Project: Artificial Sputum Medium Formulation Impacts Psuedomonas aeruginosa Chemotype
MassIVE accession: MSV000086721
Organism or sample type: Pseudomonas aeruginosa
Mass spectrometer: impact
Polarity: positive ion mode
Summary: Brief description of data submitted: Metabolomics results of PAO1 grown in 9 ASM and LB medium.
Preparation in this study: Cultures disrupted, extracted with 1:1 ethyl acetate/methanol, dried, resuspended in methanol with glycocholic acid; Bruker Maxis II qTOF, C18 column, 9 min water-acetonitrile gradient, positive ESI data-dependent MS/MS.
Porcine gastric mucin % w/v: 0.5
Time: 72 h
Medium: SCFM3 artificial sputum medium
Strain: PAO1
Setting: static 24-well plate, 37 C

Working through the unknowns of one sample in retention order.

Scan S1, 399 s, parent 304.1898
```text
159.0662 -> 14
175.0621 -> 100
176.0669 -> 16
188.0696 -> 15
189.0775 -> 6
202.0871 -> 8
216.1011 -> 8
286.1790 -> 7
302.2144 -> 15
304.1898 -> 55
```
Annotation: Composition C18H26NO3+; not identified further. A better scan would help confirm this.
Peaks: 304.1898 = precursor | 286.1790 = C18H24NO2+ loss of H2O | 216.1011 = C13H14NO2+ loss of C5H12O | 188.0696 = C11H10NO2+ | 175.0621 = C10H9NO2+•

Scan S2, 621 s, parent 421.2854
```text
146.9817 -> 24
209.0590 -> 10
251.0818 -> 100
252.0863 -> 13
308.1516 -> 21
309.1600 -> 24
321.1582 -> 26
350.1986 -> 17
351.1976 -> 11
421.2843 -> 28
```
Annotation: Best ion formula, uncertain: C27H37N2O2+.
Peaks: 421.2843 = precursor | 350.1986 = C22H26N2O2+• | 321.1582 = C20H21N2O2+ | 309.1600 = C19H21N2O2+ | 308.1516 = C19H20N2O2+• | 251.0818 = C15H11N2O2+ | 209.0590 = C14H9O2+

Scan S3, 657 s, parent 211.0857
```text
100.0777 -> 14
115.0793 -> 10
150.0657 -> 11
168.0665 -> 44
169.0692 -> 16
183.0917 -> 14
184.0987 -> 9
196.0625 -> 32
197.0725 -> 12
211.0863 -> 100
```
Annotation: Best ion formula, uncertain: C13H11N2O+. This spectrum alone may not be enough to confirm it.

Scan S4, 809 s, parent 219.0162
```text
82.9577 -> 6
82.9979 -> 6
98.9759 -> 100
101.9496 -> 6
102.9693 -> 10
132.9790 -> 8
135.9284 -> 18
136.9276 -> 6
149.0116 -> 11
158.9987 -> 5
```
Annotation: Reads as inorganic or metal-containing ion. A better scan would help confirm this.
